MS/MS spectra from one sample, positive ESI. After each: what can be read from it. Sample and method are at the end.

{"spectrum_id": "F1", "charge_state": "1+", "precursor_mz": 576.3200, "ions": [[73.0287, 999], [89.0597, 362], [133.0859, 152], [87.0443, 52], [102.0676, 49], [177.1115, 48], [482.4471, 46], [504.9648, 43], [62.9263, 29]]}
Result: C24H50NO14+; most likely C24H46O14 as [M+NH4]+. No structure assigned. Eluted at 179 s.
Candidates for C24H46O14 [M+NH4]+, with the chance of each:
  O=COCCOCCOCCOCCOCCOCCOCCOCCOCCOCCOCCOC=O (in silico), p=14%
  O=C(O)CCOCCOCCOCCOCCOCCOCCOCCOCCOCCOCCC(=O)O, p=12%
  other, p=74%
Assigned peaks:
  73.0287 = C3H5O2+
  87.0443 = C4H7O2+
  89.0597 = C4H9O2+
  133.0859 = C6H13O3+
  177.1115 = C8H17O4+

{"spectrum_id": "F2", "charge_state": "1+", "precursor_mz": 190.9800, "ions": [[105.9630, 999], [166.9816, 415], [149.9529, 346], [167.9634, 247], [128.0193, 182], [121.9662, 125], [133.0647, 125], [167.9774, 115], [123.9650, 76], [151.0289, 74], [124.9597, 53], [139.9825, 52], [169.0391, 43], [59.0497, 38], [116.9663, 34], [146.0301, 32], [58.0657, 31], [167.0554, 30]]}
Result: Likely inorganic or metal-containing ion. Eluted at 238 s.

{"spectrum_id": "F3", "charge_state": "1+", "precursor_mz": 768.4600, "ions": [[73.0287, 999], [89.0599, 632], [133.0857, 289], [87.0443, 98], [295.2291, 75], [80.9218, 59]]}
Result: C33H70NO18+; most likely C33H66O18 as [M+NH4]+. No structure assigned. Eluted at 178 s.
Candidates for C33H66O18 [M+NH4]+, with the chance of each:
  O=C(O)CCOCCOCCOCCOCCOCCOCCOCCOCCOCCOCCOCCOCCOCCOCCOCCO, p=20%
  COC(=O)COCCOCCOCCOCCOCCOCCOCCOCCOCCOCCOCCOCCOCCOCCOCCO, p=11%
  O=COCCOCCOCCOCCOCCOCCOCCOCCOCCOCCOCCOCCOCCOCCOCCOCCO (in silico), p=9%
  other, p=60%
Assigned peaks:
  73.0287 = C3H5O2+
  87.0443 = C4H7O2+
  89.0599 = C4H9O2+
  133.0857 = C6H13O3+

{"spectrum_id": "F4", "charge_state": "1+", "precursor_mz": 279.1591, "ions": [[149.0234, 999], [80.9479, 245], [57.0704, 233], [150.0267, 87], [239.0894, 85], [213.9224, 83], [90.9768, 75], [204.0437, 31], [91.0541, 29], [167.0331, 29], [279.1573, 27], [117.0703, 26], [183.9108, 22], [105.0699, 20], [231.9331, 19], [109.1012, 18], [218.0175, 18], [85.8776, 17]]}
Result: C16H23O4+; most likely C16H22O4 as [M+H]+. No structure assigned. Eluted at 274 s.
Candidates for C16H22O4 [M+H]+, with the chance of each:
  Dibutyl phthalate, CCCCOC(=O)c1ccccc1C(=O)OCCCC, p=30%
  Diisobutyl phthalate, CC(C)COC(=O)c1ccccc1C(=O)OCC(C)C, p=6%
  other, p=64%
Assigned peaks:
  57.0704 = C4H9+
  149.0234 = C8H5O3+
  279.1573 = precursor

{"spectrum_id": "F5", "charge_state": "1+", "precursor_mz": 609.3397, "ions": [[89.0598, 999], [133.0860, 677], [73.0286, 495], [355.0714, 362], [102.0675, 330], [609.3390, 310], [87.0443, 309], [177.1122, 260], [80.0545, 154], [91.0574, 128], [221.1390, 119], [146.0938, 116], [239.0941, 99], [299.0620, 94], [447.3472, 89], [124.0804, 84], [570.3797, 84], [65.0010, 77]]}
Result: [M+Na]+ of C34H50O8; probably Cc1cc(CCC(=O)OCCOCCOCCOC(=O)CCc2cc(C)c(O)c(C(C)(C)C)c2)cc(C(C)(C)C)c1O or a near isomer. This ion alone may not settle the call. Eluted at 240 s.
Assigned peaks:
  73.0286 = C3H5O2+
  87.0443 = C4H7O2+
  609.3390 = precursor

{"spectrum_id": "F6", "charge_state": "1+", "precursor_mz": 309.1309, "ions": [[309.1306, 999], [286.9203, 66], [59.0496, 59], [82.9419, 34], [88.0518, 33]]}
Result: The ion is C14H22NaO6+. This ion alone may not settle the call. Eluted at 256 s.

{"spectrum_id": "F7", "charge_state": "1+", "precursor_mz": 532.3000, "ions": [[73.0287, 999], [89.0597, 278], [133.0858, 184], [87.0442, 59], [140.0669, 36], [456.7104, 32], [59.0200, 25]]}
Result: C22H46NO13+; most likely C22H42O13 as [M+NH4]+. No structure assigned. Eluted at 174 s.
Candidates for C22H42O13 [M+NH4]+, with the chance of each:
  O=C(O)CCOCCOCCOCCOCCOCCOCCOCCOCCOCCC(=O)O, p=18%
  O=COCCOCCOCCOCCOCCOCCOCCOCCOCCOCCOC=O (in silico), p=9%
  O=CC(=O)OCCOCCOCCOCCOCCOCCOCCOCCOCCOCCO (in silico), p=3%
  other, p=70%
Assigned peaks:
  73.0287 = C3H5O2+
  87.0442 = C4H7O2+
  89.0597 = C4H9O2+
  133.0858 = C6H13O3+

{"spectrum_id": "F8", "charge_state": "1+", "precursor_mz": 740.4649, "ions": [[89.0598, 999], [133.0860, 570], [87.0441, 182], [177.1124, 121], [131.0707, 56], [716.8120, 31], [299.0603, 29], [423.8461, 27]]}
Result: [M+NH4]+ of C32H66O17, probably HO-PEG16-OH, OCCOCCOCCOCCOCCOCCOCCOCCOCCOCCOCCOCCOCCOCCOCCOCCO. Eluted at 163 s.
Candidates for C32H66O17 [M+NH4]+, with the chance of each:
  HO-PEG16-OH, OCCOCCOCCOCCOCCOCCOCCOCCOCCOCCOCCOCCOCCOCCOCCOCCO, p=84%
  other, p=16%
Assigned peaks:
  87.0441 = C4H7O2+
  89.0598 = C4H9O2+ (piece *CCOCCO)
  131.0707 = C6H11O3+
  133.0860 = C6H13O3+ (piece *CCOCCOCCO)
  177.1124 = C8H17O4+ (piece *CCOCCOCCOCCO)

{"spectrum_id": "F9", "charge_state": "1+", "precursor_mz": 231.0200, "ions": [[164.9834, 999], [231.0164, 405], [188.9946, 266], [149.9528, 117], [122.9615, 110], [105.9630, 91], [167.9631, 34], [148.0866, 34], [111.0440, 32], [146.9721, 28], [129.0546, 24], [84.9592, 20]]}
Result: Likely inorganic or metal-containing ion. Eluted at 247 s.

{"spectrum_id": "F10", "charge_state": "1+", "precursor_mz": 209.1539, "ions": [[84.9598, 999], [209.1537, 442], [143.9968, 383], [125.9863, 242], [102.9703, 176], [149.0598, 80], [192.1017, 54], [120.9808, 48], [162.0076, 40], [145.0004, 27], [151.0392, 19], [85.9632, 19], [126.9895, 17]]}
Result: Tentative composition C13H21O2+. The call may need more than this one scan. Some main peaks are unassigned, so the spectrum may be mixed. Eluted at 267 s.

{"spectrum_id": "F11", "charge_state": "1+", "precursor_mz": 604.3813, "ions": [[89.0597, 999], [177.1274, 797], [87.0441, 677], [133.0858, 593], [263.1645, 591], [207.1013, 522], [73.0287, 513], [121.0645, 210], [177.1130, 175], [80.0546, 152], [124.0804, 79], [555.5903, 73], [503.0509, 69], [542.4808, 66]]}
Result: [M+NH4]+ of C34H50O8; probably Cc1cc(CCC(=O)OCCOCCOCCOC(=O)CCc2cc(C)c(O)c(C(C)(C)C)c2)cc(C(C)(C)C)c1O or a near isomer. Eluted at 241 s.
Candidates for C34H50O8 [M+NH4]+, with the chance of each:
  Cc1cc(CCC(=O)OCCOCCOCCOC(=O)CCc2cc(C)c(O)c(C(C)(C)C)c2)cc(C(C)(C)C)c1O, p=26%
  Cc1cc(O)c(C(C)(C)C)cc1CCC(=O)OCCOCCOCCOC(=O)CCc1cc(C(C)(C)C)c(O)cc1C, p=8%
  CCCCc1cc(CCC(=O)OCCOCCOCCOC(=O)CCc2cc(C)c(O)c(CCCC)c2)cc(C)c1O, p=4%
  Cc1cc(CCC(=O)OCCOCCOCCOC(=O)CCc2cc(C)c(O)c(CC(C)C)c2)cc(CC(C)C)c1O, p=4%
  Cc1c(CCC(=O)OCCOCCOCCOC(=O)CCc2ccc(O)c(C(C)(C)C)c2C)ccc(O)c1C(C)(C)C, p=3%
  other, p=55%
Assigned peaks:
  73.0287 = C3H5O2+
  87.0441 = C4H7O2+
  121.0645 = C8H9O+
  177.1274 = C12H17O+
  207.1013 = C12H15O3+
  263.1645 = C16H23O3+

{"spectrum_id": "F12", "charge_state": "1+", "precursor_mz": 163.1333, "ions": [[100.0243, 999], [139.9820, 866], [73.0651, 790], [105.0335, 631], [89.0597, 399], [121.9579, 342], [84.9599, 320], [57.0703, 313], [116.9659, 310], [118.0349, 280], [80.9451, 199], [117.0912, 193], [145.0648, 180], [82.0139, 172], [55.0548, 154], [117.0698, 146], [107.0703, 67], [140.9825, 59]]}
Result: The ion is C8H19O3+. Some main peaks are unassigned, so the spectrum may be mixed. Eluted at 254 s.

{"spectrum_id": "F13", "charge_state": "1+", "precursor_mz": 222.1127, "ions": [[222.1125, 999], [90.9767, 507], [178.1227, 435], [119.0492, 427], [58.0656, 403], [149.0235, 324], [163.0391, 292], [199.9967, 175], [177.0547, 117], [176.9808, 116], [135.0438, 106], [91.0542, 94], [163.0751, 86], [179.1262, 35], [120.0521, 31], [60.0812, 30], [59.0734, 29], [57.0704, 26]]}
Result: The ion is C12H16NO3+. Eluted at 255 s.
Candidates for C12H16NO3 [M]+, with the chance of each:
  C[N+](C)(C)CC(=O)c1ccc(C(=O)O)cc1 (in silico), p=9%
  C[N+](C)(C)C(C(=O)O)C(=O)c1ccccc1 (in silico), p=7%
  other, p=84%
Assigned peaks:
  57.0704 = C4H9+
  58.0656 = C3H8N+
  60.0812 = C3H10N+
  91.0542 = C7H7+
  119.0492 = C8H7O+
  135.0438 = C8H7O2+ (loss of C4H9NO)
  149.0235 = C8H5O3+ (loss of C4H11N)
  163.0391 = C9H7O3+ (loss of C3H9N)
  163.0751 = C10H11O2+ (loss of C2H5NO)
  177.0547 = C10H9O3+ (loss of C2H7N)
  178.1227 = C11H16NO+ (loss of CO2)
  222.1125 = precursor

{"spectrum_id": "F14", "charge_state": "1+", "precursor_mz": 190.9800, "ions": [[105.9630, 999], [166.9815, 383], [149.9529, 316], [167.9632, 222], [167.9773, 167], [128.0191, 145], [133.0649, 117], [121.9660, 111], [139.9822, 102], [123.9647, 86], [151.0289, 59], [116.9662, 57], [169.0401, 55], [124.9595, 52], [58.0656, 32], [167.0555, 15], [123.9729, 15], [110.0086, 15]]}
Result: Likely inorganic or metal-containing ion. Eluted at 195 s.

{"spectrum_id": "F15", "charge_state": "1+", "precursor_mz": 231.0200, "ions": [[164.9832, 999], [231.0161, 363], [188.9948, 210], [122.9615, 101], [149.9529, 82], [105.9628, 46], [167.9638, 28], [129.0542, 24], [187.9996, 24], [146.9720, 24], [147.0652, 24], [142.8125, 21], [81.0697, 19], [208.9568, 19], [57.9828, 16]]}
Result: Likely inorganic or metal-containing ion. Eluted at 191 s.

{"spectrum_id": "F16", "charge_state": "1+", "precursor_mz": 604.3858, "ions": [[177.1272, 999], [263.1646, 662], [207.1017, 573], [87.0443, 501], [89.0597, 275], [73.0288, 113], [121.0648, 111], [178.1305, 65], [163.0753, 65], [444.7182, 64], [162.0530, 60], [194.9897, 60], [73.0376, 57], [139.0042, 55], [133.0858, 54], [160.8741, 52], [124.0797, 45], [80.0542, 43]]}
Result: [M+NH4]+ of C34H50O8, probably Cc1cc(CCC(=O)OCCOCCOCCOC(=O)CCc2cc(C)c(O)c(C(C)(C)C)c2)cc(C(C)(C)C)c1O. Eluted at 173 s.
Candidates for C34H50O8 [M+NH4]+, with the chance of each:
  Cc1cc(CCC(=O)OCCOCCOCCOC(=O)CCc2cc(C)c(O)c(C(C)(C)C)c2)cc(C(C)(C)C)c1O, p=82%
  other, p=18%
Assigned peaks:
  73.0288 = C3H5O2+
  87.0443 = C4H7O2+
  121.0648 = C8H9O+
  163.0753 = C10H11O2+
  177.1272 = C12H17O+ (piece *Cc1cc(C)c(O)c(C(C)(C)C)c1)
  207.1017 = C12H15O3+
  263.1646 = C16H23O3+ (piece *CCOC(=O)CCc1cc(C)c(O)c(C(C)(C)C)c1)

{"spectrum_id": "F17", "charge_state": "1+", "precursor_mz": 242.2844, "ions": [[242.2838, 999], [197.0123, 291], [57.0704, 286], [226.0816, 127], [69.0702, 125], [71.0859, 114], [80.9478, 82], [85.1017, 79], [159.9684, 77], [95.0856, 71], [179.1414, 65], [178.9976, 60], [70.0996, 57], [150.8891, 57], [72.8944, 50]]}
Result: The ion is C16H36N+. Eluted at 262 s.

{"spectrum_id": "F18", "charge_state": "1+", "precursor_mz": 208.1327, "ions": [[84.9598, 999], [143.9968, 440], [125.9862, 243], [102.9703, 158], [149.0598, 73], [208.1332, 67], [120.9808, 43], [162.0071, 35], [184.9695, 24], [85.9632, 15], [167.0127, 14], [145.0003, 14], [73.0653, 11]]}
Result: Tentative composition C12H18NO2+. Some main peaks are unassigned, so the spectrum may be mixed. Eluted at 188 s.

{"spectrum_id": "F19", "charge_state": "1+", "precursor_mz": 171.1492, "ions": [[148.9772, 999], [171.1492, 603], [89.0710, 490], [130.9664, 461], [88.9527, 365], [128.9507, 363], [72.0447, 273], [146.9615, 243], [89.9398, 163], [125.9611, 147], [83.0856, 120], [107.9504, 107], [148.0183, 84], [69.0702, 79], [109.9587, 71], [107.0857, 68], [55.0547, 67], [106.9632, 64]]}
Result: Tentative composition C9H19N2O+. Some main peaks are unassigned, so the spectrum may be mixed. Eluted at 208 s.

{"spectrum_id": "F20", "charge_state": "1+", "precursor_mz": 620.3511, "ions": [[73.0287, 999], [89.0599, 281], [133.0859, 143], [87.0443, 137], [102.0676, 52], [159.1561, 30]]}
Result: Low-mass fragments fit 89.0599 C4H9O2+, 87.0443 C4H7O2+, 73.0287 C3H5O2+. Possible markers: 89.0599 (polyethylene glycol unit). Eluted at 183 s.

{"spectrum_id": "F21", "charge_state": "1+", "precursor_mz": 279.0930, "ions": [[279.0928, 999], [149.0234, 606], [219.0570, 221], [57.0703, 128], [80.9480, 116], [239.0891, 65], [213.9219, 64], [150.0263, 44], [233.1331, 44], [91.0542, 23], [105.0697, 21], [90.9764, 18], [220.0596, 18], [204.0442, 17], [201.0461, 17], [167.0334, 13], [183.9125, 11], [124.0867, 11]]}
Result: The ion is C18H16OP+. This scan alone may not settle the call. Eluted at 247 s.

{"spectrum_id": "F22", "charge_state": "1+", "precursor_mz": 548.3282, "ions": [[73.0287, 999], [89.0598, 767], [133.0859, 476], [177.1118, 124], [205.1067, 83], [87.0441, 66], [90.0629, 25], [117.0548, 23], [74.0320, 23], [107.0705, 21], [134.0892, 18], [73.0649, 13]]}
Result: C23H50NO13+; most likely C23H46O13 as [M+NH4]+. No structure assigned. Likely class: Carboxylic acids and derivatives. Eluted at 159 s.
Candidates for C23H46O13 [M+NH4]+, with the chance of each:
  O=COCCOCCOCCOCCOCCOCCOCCOCCOCCOCCOCCO (in silico), p=20%
  other, p=80%
Assigned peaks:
  73.0287 = C3H5O2+
  87.0441 = C4H7O2+
  89.0598 = C4H9O2+
  133.0859 = C6H13O3+
  177.1118 = C8H17O4+
  205.1067 = C9H17O5+

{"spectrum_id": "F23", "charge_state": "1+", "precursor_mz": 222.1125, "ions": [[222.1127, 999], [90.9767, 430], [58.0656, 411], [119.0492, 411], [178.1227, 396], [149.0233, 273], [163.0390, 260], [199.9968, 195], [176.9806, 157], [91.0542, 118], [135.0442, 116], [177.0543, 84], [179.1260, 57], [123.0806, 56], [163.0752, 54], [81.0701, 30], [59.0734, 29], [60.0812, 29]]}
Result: The ion is C12H16NO3+. Eluted at 202 s.
Candidates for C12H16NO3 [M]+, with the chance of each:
  C[N+](C)(C)CC(=O)c1ccc(C(=O)O)cc1 (in silico), p=9%
  C[N+](C)(C)C(C(=O)O)C(=O)c1ccccc1 (in silico), p=7%
  other, p=84%
Assigned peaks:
  58.0656 = C3H8N+
  60.0812 = C3H10N+
  81.0701 = C6H9+
  91.0542 = C7H7+
  119.0492 = C8H7O+
  123.0806 = C8H11O+ (loss of C4H5NO2)
  135.0442 = C8H7O2+ (loss of C4H9NO)
  149.0233 = C8H5O3+ (loss of C4H11N)
  163.0390 = C9H7O3+ (loss of C3H9N)
  163.0752 = C10H11O2+ (loss of C2H5NO)
  177.0543 = C10H9O3+ (loss of C2H7N)
  178.1227 = C11H16NO+ (loss of CO2)
  222.1127 = precursor

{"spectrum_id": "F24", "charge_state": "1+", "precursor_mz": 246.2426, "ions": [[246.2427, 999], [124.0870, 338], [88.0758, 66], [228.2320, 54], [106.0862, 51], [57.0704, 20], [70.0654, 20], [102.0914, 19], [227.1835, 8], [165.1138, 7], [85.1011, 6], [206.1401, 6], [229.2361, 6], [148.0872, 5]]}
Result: The ion is C14H32NO2+. Eluted at 221 s.

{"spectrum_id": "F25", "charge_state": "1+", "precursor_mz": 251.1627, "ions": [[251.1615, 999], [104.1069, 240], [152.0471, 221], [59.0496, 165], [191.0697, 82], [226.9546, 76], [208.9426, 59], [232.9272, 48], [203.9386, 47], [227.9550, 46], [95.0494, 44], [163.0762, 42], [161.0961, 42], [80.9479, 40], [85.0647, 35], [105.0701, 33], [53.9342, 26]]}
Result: Low-mass fragments fit 105.0701 C8H9+, 104.1069 C5H14NO+, 59.0496 C3H7O+. Possible markers: 104.1069 (choline). Eluted at 178 s.

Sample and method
Source given for the study: Rattus norvegicus
Acquired on: Q Exactive
Study: ONR RatStudy
Tags: Sleep Deprivation
